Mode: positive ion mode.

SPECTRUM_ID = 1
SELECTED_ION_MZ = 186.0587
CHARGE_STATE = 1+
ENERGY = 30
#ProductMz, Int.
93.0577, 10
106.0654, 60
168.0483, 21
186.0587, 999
Losses from the precursor: H2O to 168.0483. Best ion formula, uncertain: C8H12NO2S+. The call may need more than this one scan. RT = 0.4 min

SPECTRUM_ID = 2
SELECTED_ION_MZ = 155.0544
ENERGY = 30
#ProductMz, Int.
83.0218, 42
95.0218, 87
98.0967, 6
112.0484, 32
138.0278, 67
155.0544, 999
Losses from the precursor: NH3 to 138.0278, HNCO to 112.0484. Fragment formulas: 138.0278 C3H5N3NaO2+, 95.0218 C2H4N2NaO+. Likely methylenediurea, NC(=O)NCNC(N)=O (C3H8N4O2, [M+Na]+). Likely class: Organic carbonic acids and derivatives. RT = 0.4 min.
Chance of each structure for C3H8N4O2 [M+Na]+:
0.77 methylenediurea, NC(=O)NCNC(N)=O
0.23 not listed

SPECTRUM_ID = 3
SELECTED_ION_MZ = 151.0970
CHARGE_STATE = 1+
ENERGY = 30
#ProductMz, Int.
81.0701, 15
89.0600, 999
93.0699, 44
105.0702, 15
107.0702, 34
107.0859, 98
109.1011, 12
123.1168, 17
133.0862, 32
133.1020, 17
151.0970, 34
Likely Triethylene glycol, OCCOCCOCCO (C6H14O4, [M+H]+). RT = 0.4 min.
Chance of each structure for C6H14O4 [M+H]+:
0.80 Triethylene glycol, OCCOCCOCCO
0.20 not listed

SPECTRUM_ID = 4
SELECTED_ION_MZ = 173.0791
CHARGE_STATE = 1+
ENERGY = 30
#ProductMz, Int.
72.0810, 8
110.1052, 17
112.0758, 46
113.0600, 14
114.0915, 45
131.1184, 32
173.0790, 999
Ion formula C6H14NaO4+; adduct and structure open. Another ion of the same compound would help confirm this. RT = 0.4 min

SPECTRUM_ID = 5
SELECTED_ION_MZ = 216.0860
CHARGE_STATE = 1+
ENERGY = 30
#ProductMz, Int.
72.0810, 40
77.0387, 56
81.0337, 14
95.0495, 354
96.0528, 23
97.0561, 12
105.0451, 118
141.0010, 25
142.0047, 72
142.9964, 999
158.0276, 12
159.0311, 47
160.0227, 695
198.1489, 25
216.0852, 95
Losses from the precursor: C4H8 to 160.0227. By mass alone: 105.0451 C6H5N2+, 95.0495 C6H7O+, 77.0387 C6H5+. RT = 0.4 min

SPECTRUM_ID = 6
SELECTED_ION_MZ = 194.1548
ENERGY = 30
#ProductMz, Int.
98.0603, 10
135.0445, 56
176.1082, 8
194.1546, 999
Best ion formula, uncertain: C12H20NO+. Another ion of the same compound would help confirm this. RT = 0.4 min

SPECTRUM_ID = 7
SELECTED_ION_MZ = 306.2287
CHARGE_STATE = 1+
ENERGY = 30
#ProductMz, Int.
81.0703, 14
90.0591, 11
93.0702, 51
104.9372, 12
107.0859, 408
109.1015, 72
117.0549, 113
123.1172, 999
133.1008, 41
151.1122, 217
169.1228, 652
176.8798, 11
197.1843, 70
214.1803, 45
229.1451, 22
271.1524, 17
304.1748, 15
By mass alone: 117.0549 C5H9O3+, 93.0702 C7H9+. Candidate ion formulas, none certain: C15H32NO5+ (score 0.86, explains 62%). RT = 0.4 min

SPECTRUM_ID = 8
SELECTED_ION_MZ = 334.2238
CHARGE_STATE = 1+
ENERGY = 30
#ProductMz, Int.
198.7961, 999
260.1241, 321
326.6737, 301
Ion formula C16H32NO6+; adduct and structure open. A better scan would help confirm this. Some main peaks are unassigned, so the spectrum may be mixed. RT = 0.5 min

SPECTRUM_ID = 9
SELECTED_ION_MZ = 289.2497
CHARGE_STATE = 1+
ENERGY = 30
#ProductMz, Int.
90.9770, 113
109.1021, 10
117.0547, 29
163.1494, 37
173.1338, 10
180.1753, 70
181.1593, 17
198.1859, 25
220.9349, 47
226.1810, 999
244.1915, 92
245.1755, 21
Best ion formula, uncertain: C15H33N2O3+. RT = 0.5 min

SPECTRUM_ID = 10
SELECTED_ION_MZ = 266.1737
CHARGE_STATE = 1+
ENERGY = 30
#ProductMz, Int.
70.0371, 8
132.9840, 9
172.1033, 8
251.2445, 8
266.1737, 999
Ion formula C13H25NNaO3+; adduct and structure open. Another ion of the same compound would help confirm this. RT = 0.5 min

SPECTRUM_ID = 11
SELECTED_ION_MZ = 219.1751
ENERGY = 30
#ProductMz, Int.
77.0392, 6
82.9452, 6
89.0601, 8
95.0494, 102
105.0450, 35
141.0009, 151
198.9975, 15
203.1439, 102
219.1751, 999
Ion C15H23O+, likely [M+H]+ of C15H22O; structure open. RT = 0.5 min

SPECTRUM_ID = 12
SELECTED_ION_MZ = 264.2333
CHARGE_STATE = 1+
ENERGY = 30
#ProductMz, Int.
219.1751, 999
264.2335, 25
Losses from the precursor: C2H7N to 219.1751. Ion formula C17H30NO+; adduct and structure open. Likely class: Benzene and substituted derivatives. A better scan would help confirm this. RT = 0.5 min

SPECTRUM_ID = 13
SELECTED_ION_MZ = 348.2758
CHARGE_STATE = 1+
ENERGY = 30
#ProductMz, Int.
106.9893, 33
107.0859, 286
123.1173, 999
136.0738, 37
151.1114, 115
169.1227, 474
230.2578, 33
Main product ions: 169.1227 C10H17O2+, 151.1114 C10H15O+, 123.1173 C9H15+, 107.0859 C8H11+. Ion C18H38NO5+, likely [M+NH4]+ of C18H34O5; structure open. RT = 0.5 min

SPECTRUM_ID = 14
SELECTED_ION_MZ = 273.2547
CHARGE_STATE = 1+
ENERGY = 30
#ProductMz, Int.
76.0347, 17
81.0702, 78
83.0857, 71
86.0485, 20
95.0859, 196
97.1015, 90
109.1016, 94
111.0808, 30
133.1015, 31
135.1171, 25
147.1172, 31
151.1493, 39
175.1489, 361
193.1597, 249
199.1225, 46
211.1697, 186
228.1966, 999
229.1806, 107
Losses from the precursor: C2H7N to 228.1966. By mass alone: 109.1016 C8H13+, 97.1015 C7H13+, 95.0859 C7H11+. Candidate ion formulas, none certain: C15H33N2O2+ (score 0.44, explains 56%). RT = 0.6 min

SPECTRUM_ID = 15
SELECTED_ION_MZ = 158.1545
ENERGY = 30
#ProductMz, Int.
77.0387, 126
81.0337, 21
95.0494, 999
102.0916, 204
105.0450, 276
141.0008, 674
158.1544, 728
Best ion formula, uncertain: C9H20NO+. A better scan would help confirm this. Some main peaks are unassigned, so the spectrum may be mixed. The spectrum may be mixed. RT = 0.6 min

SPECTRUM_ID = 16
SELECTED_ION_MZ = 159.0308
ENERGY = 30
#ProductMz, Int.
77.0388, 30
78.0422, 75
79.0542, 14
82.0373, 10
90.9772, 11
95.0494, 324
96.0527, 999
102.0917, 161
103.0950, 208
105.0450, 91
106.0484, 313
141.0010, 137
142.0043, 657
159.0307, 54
Losses from the precursor: NH3 to 142.0043. Ion formula C6H8NO2S+; adduct and structure open. What was isolated is the M+1 isotope of that ion. RT = 0.6 min

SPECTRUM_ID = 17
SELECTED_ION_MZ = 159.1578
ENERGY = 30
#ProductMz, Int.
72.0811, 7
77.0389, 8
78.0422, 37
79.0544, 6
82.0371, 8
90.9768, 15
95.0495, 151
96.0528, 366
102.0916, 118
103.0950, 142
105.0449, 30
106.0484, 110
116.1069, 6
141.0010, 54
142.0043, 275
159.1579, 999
Losses from the precursor: C4H8 to 103.0950. Best ion formula, uncertain: C9H20NO+. What was isolated is the M+1 isotope of that ion. RT = 0.6 min

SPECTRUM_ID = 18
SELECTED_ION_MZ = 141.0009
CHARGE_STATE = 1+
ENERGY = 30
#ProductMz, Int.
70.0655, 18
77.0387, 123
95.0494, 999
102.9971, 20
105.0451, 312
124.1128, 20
Ion formula C6H5O2S+; adduct and structure open. Some main peaks are unassigned, so the spectrum may be mixed. RT = 0.7 min

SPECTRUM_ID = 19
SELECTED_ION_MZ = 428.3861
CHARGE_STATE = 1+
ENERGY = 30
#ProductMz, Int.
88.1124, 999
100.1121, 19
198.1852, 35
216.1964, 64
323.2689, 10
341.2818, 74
By mass alone: 88.1124 C5H14N+. Candidate ion formulas, none certain: C24H50N3O3+ (score 0.88, explains 85%). If right, neutral C24H49N3O3, [M+H]+. RT = 0.7 min

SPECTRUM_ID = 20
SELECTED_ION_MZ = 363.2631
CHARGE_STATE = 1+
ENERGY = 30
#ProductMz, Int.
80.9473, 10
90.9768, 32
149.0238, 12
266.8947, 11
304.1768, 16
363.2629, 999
Ion formula C19H36N2NaO3+; adduct and structure open. Another ion of the same compound would help confirm this. RT = 0.7 min

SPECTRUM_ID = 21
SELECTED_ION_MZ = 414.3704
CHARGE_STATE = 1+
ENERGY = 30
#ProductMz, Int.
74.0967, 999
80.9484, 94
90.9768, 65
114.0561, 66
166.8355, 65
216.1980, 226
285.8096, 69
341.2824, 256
By mass alone: 74.0967 C4H12N+. Candidate ion formulas, none certain: C23H48N3O3+ (score 0.10, explains 30%). RT = 0.7 min

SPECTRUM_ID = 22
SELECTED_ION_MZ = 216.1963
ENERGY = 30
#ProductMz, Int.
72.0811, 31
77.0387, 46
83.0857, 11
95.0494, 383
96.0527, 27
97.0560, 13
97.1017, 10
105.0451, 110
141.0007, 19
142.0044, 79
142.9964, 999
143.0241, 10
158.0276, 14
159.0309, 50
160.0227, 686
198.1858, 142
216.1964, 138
Unassigned. The spectrum may be mixed. RT = 0.7 min

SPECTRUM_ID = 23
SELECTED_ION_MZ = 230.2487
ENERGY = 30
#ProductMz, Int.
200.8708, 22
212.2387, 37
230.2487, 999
Losses from the precursor: H2O to 212.2387. Ion formula C14H32NO+; adduct and structure open. A better scan would help confirm this. RT = 0.8 min.
Chance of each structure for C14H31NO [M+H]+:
0.07 12-(dimethylamino)dodecan-6-ol, CCCCCC(O)CCCCCCN(C)C
0.05 6-(octylamino)hexan-2-ol, CCCCCCCCNCCCCC(C)O
0.88 not listed

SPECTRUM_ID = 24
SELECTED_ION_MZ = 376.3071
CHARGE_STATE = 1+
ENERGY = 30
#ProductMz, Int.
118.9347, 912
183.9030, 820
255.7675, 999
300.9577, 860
Best ion formula, uncertain: C20H42NO5+. Another ion of the same compound would help confirm this. Some main peaks are unassigned, so the spectrum may be mixed. RT = 0.8 min

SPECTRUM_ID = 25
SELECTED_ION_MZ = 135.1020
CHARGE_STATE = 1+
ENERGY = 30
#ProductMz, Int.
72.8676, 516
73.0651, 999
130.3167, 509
Ion formula C6H15O3+; adduct and structure open. A better scan would help confirm this. Some main peaks are unassigned, so the spectrum may be mixed. RT = 0.8 min

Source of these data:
Sample origin: Homo sapiens
MS platform: Thermo Q Exactive Plus Orbitrap
Study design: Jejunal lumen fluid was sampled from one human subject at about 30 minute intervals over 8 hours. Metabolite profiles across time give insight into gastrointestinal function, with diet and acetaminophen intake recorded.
Method: CSH, positive mode
Time: time point 2
Material: jejunum lumen supernatant
Run details: factor: Time point 2
Data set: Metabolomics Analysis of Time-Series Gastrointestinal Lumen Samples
